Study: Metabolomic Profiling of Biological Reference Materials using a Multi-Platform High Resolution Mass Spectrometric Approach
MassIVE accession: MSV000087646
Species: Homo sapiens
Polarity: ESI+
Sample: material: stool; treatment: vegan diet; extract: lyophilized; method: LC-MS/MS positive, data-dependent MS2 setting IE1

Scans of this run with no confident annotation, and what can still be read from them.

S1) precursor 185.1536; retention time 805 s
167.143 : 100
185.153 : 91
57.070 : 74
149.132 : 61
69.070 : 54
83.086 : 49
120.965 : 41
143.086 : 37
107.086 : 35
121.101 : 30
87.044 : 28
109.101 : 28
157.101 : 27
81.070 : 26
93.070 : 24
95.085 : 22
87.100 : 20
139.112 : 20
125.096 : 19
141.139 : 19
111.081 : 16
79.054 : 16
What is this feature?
C11H21O2+; most likely C11H20O2 as [M+H]+. No structure assigned.
Peaks: 185.153 precursor | 167.143 C11H19O+ (H2O lost) | 149.132 C11H17+ (2 H2O lost) | 139.112 C9H15O+ (C2H6O lost) | 125.096 C8H13O+ (C3H8O lost) | 121.101 C9H13+ (C2H8O2 lost) | 111.081 C7H11O+ (C4H10O lost) | 109.101 C8H13+ (C3H8O2 lost) | 107.086 C8H11+ (C3H10O2 lost) | 95.085 C7H11+ (C4H10O2 lost) | 93.070 C7H9+ (C4H12O2 lost) | 87.044 C4H7O2+ (C7H14 lost) | 83.086 C6H11+ | 81.070 C6H9+ | 79.054 C6H7+ | 69.070 C5H9+ | 57.070 C4H9+

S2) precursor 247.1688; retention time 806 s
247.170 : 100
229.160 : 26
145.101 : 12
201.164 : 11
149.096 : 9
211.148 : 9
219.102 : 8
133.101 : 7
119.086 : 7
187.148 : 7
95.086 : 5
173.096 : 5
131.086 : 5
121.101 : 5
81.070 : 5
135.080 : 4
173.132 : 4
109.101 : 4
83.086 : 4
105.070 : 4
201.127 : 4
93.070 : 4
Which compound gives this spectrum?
Composition C16H23O2+; not identified further.
Peaks: 247.170 precursor | 211.148 C16H19+ (2 H2O lost) | 201.164 C15H21+ (CH2O2 lost) | 201.127 C14H17O+ (C2H6O lost) | 187.148 C14H19+ (C2H4O2 lost) | 173.132 C13H17+ (C3H6O2 lost) | 173.096 C12H13O+ (C4H10O lost) | 149.096 C10H13O+ (C6H10O lost) | 145.101 C11H13+ | 135.080 C9H11O+ | 133.101 C10H13+ | 131.086 C10H11+ | 121.101 C9H13+ | 119.086 C9H11+ | 109.101 C8H13+ | 105.070 C8H9+ | 95.086 C7H11+ | 93.070 C7H9+ | 83.086 C6H11+ | 81.070 C6H9+

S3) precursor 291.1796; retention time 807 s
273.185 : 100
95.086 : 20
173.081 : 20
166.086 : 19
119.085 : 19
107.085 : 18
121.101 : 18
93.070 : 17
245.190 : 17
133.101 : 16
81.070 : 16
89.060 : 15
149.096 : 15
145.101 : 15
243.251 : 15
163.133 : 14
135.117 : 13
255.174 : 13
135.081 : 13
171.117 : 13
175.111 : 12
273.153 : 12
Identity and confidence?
Small ions: 173.081 C8H13O4+, 171.117 C13H15+, 166.086 C9H12NO2+, 163.133 C8H19O3+, 145.101 C11H13+, 135.117 C10H15+, 135.081 C9H11O+, 133.101 C10H13+, 119.085 C9H11+, 107.085 C8H11+, 95.086 C7H11+, 93.070 C7H9+, 89.060 C4H9O2+, 81.070 C6H9+. Commonly read as 89.060 (polyethylene glycol unit), though other structures fit.

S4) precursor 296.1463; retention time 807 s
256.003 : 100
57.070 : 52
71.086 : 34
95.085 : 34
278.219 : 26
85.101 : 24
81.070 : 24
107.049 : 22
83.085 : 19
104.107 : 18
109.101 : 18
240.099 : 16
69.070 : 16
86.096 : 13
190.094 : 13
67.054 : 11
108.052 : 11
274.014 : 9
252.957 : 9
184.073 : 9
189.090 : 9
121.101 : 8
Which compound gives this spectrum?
Ion formula probably C13H23NNaO5+. Another ion of the same compound would help confirm this.
Peaks: 189.090 C12H13O2+ | 121.101 C9H13+ | 109.101 C8H13+ | 107.049 C7H7O+ | 104.107 C5H14NO+ | 95.085 C7H11+ | 86.096 C5H12N+ | 85.101 C6H13+ | 83.085 C6H11+ | 81.070 C6H9+ | 71.086 C5H11+ | 69.070 C5H9+ | 67.054 C5H7+ | 57.070 C4H9+

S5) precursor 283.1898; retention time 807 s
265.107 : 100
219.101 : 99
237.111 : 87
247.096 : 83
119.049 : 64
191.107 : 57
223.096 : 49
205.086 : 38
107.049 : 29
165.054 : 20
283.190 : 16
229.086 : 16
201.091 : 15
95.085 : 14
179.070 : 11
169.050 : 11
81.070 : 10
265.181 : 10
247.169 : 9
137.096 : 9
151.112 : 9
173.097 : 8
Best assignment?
Composition C16H27O4+; not identified further. Another ion of the same compound would help confirm this. Some main peaks are unassigned, so the spectrum may be mixed.

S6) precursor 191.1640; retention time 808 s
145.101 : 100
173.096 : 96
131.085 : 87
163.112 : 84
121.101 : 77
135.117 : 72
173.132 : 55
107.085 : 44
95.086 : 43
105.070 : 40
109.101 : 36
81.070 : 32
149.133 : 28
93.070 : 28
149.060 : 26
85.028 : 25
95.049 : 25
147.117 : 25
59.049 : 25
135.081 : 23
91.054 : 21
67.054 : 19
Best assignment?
Ion formula probably C10H23O3+. This spectrum alone may not be enough to confirm it.

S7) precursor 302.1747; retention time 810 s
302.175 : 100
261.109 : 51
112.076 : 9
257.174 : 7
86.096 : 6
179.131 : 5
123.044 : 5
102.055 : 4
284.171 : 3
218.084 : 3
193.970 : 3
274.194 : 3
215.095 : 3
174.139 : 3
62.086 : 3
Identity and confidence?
Ion formula probably C18H24NO3+.

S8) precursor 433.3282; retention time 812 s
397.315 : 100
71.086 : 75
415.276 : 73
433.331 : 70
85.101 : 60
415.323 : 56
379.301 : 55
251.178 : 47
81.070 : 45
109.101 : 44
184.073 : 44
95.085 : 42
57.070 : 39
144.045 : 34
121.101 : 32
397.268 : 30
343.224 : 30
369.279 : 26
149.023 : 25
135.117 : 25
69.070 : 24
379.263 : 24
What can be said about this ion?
Small ions: 135.117 C10H15+, 121.101 C9H13+, 109.101 C8H13+, 95.085 C7H11+, 85.101 C6H13+, 81.070 C6H9+, 71.086 C5H11+, 69.070 C5H9+, 57.070 C4H9+.
